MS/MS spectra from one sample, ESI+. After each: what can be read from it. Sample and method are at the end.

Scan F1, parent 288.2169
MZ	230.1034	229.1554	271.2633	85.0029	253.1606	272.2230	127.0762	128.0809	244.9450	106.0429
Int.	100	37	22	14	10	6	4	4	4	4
Ion formula probably C15H30NO4+. Some main peaks are unassigned, so the spectrum may be mixed. RT = 251 s

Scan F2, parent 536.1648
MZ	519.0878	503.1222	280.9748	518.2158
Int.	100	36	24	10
Likely siloxane background ion. This scan alone may not settle the call. Confidence 0.93. RT = 252 s

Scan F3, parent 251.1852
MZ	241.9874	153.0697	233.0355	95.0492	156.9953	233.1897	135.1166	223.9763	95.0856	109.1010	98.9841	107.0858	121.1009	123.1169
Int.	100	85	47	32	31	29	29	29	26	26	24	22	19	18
Ion formula probably C12H27O5+. This scan alone may not settle the call. RT = 253 s

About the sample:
Organism or sample type: Homo sapiens
MS platform: LTQ Orbitrap Velos
Sample metadata: treatment: pandemic H1N1 influenza virus (Cal04); material: cultured lung cells, lipid extract; time: 0 h; strain: Calu-3; method: lipidomics LC-MS/MS, positive mode, C18 column, LTQ Orbitrap Velos; extract: MPLEx chloroform/methanol, organic phase (lipids)
Project: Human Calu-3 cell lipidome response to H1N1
